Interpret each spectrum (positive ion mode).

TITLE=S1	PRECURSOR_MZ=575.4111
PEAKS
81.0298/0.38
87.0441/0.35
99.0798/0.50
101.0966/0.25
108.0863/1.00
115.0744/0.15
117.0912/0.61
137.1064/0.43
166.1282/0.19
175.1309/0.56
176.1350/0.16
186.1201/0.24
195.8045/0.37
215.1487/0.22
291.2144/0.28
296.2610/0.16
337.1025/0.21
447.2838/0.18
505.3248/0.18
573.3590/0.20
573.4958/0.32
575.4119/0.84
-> By mass alone: 117.0912 C6H13O2+, 101.0966 C6H13O+, 87.0441 C4H7O2+. Retention time: 552 s.

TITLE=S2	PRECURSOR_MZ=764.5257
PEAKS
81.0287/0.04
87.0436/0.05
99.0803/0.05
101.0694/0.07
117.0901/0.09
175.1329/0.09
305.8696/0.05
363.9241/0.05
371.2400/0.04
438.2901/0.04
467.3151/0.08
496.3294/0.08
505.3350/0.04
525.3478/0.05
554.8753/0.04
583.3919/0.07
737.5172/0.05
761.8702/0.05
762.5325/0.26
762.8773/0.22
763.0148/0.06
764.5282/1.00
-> By mass alone: 99.0803 C6H11O+, 87.0436 C4H7O2+. Retention time: 554 s.

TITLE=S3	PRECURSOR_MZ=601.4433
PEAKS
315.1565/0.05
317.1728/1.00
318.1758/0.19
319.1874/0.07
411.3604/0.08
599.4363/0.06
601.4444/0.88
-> Tentative composition C37H61O6+. This scan alone may not settle the call. Retention time: 553 s.

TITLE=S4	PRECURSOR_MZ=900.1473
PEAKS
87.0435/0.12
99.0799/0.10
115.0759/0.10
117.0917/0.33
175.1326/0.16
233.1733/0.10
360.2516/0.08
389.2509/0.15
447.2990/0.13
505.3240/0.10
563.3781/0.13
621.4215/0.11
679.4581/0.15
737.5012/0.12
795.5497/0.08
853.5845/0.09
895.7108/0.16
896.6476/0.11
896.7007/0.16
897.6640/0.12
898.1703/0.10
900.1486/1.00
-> By mass alone: 115.0759 C6H11O2+, 87.0435 C4H7O2+. Retention time: 558 s.

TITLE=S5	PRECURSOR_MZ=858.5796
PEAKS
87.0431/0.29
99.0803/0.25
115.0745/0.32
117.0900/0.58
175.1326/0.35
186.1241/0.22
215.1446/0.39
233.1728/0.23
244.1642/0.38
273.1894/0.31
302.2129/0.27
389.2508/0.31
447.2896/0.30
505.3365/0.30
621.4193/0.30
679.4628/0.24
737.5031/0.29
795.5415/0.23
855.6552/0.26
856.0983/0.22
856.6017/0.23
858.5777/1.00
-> By mass alone: 99.0803 C6H11O+. Retention time: 553 s.

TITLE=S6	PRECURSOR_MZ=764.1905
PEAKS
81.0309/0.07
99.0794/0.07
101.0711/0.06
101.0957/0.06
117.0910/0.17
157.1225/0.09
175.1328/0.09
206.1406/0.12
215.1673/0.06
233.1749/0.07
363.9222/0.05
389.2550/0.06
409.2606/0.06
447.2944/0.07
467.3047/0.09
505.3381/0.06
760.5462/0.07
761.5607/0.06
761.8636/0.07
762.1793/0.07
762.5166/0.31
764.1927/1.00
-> By mass alone: 157.1225 C9H17O2+, 117.0910 C6H13O2+, 101.0957 C6H13O+, 101.0711 C4H9N2O+. Retention time: 555 s.

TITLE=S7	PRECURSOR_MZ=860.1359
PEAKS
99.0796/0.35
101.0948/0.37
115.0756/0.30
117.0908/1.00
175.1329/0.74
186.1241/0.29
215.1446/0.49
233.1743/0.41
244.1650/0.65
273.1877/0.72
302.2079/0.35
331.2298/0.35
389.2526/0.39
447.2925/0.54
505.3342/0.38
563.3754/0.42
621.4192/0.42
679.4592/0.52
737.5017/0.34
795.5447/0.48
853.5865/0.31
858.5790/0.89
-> By mass alone: 117.0908 C6H13O2+, 115.0756 C6H11O2+. Retention time: 551 s.

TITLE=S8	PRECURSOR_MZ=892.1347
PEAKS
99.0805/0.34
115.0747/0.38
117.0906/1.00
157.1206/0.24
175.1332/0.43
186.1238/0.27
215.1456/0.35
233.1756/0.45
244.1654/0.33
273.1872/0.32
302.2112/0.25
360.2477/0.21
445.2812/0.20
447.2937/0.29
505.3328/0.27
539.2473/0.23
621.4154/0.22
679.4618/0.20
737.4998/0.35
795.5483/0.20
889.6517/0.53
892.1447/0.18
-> By mass alone: 99.0805 C6H11O+. Retention time: 558 s.

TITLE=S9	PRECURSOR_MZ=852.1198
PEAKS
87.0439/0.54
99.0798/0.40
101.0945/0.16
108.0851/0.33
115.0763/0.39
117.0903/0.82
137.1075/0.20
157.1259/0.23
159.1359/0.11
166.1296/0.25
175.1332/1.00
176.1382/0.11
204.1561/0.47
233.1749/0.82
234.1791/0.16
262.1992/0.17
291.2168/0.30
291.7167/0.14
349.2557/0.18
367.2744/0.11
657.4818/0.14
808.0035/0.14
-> By mass alone: 137.1075 C8H13N2+, 87.0439 C4H7O2+. Retention time: 550 s.

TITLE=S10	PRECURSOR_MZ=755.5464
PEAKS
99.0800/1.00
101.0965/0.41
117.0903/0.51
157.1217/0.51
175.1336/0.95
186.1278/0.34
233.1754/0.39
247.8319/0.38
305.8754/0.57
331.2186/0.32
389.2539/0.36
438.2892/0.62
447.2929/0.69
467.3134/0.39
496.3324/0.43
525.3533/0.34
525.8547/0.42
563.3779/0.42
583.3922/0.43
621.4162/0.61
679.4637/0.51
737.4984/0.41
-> By mass alone: 101.0965 C6H13O+. Retention time: 555 s.

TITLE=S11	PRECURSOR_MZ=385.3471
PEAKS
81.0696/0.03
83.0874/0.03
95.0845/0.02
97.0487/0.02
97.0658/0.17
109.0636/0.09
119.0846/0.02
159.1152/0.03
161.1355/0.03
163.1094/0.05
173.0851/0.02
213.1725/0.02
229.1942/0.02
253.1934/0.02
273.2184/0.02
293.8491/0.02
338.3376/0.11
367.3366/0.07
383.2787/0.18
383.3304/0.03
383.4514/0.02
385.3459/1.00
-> Tentative composition C27H45O+. Retention time: 563 s.

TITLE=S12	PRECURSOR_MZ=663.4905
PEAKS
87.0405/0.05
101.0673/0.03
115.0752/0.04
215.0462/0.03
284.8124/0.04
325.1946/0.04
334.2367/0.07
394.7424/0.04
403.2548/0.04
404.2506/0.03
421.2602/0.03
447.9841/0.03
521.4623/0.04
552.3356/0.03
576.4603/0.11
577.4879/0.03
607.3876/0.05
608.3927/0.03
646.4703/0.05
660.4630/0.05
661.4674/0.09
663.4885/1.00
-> Tentative composition C36H68N2NaO7+. This scan alone may not settle the call. Retention time: 552 s.

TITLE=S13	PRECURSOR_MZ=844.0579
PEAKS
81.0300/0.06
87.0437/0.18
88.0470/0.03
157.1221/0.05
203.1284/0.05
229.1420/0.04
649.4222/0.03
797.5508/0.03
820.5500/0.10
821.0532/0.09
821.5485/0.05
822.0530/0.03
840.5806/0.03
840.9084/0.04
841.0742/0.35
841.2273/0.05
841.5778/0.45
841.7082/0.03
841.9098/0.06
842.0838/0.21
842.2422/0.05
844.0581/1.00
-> By mass alone: 157.1221 C9H17O2+, 87.0437 C4H7O2+. Retention time: 553 s.

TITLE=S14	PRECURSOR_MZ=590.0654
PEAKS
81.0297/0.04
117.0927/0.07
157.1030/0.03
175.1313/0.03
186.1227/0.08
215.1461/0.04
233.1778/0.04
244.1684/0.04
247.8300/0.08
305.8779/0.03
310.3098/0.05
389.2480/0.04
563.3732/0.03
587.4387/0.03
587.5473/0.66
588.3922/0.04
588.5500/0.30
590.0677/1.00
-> Reads as inorganic or metal-containing ion. Estimated probability 0.80. Retention time: 549 s.

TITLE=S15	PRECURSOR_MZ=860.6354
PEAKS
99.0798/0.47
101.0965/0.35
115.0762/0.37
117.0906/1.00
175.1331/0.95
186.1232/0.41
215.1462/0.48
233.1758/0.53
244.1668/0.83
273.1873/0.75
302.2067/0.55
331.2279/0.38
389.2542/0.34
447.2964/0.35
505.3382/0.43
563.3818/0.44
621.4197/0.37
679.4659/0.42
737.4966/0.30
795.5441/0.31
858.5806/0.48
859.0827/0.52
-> By mass alone: 101.0965 C6H13O+. Retention time: 550 s.

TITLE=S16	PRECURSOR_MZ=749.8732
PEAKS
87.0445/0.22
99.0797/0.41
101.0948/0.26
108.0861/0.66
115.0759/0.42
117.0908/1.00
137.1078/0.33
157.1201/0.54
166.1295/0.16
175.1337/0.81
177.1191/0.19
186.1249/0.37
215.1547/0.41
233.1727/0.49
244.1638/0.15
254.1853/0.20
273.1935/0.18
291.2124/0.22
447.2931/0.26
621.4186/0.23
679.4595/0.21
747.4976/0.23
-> By mass alone: 137.1078 C8H13N2+, 117.0908 C6H13O2+, 115.0759 C6H11O2+, 87.0445 C4H7O2+. Retention time: 555 s.

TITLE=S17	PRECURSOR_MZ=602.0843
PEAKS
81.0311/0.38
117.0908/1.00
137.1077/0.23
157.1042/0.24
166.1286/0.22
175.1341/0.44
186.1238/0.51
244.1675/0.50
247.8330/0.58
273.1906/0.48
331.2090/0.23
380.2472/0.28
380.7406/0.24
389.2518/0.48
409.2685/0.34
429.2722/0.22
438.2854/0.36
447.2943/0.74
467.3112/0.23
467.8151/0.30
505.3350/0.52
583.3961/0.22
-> By mass alone: 137.1077 C8H13N2+, 117.0908 C6H13O2+. Retention time: 563 s.

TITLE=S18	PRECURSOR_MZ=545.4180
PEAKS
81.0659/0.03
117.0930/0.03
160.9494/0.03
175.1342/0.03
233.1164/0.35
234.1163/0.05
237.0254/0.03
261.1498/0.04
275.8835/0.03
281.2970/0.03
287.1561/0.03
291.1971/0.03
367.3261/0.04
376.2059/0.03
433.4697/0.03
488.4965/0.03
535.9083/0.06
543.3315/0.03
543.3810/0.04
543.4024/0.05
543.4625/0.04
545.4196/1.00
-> Tentative composition C34H57O5+. This scan alone may not settle the call. Estimated probability 0.80. Retention time: 555 s.
Assigned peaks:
  545.4196 C34H57O5+ (precursor)
  233.1164 C14H17O3+

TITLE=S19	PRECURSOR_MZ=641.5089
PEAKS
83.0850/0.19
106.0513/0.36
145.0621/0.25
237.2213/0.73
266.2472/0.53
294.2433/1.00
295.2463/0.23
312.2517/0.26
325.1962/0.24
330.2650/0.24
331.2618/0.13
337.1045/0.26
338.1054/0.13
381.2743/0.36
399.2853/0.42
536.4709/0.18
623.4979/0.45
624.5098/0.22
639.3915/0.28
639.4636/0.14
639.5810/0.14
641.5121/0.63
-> Likely formula C36H68N2O7 ([M+H]+, ion C36H69N2O7+). Class: Carboxylic acids and derivatives. Estimated probability 0.94. Retention time: 552 s.
Assigned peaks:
  641.5121 C36H69N2O7+ (precursor)
  623.4979 C36H67N2O6+ loss of H2O
  399.2853 C21H39N2O5+
  381.2743 C21H37N2O4+
  331.2618 C22H35O2+
  330.2650 C18H36NO4+
  325.1962 C13H29N2O7+
  312.2517 C18H34NO3+
  294.2433 C18H32NO2+
  266.2472 C17H32NO+
  237.2213 C16H29O+
  83.0850 C6H11+
Chance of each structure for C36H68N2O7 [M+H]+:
  Topostin D (D640), CCCCCCCCCCCCCC(CC(=O)NCC(=O)NC(CO)C(=O)O)OC(=O)CCCCCCCCCCCC(C)C (0.14)
  CC(C)CCCCCCCCCCCC(=O)OC(CCCCCCCCCCC(C)C)CC(=O)NCC(=O)NC(CO)C(=O)O (0.14)
  NAGlySer 15:0/16:0, CCCCCCCCCCCCCCC(=O)OC(CCCCCCCC)CCCCCCC(=O)NCC(=O)NC(CO)C(=O)O (0.04)
  something else (0.68)

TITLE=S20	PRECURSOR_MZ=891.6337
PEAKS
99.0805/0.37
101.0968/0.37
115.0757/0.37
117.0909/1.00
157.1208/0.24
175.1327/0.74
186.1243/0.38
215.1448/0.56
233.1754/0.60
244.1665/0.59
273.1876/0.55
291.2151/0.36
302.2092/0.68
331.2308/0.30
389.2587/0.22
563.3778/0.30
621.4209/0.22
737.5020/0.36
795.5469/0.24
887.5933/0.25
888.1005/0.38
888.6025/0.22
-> By mass alone: 117.0909 C6H13O2+, 115.0757 C6H11O2+, 99.0805 C6H11O+. Retention time: 560 s.

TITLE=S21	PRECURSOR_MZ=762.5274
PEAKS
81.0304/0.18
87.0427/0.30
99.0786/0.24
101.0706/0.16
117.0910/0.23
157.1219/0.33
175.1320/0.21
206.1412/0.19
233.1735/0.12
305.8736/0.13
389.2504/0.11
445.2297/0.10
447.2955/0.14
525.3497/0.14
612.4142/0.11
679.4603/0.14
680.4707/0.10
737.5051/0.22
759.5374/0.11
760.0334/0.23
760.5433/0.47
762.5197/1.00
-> By mass alone: 117.0910 C6H13O2+, 101.0706 C4H9N2O+. Retention time: 558 s.

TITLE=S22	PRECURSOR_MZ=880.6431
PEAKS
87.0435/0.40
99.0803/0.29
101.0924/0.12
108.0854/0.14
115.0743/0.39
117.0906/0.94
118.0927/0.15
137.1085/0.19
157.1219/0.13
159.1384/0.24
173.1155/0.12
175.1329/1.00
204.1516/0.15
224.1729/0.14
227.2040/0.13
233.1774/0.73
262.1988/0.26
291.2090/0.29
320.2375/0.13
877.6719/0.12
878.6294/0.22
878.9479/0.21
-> By mass alone: 159.1384 C9H19O2+, 117.0906 C6H13O2+, 99.0803 C6H11O+, 87.0435 C4H7O2+. Retention time: 560 s.

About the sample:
Sample origin: Homo sapiens
MS platform: maXis
Material: feces
Study: Danone fermentation study
Tags: fecal, fermentation, fermented foods
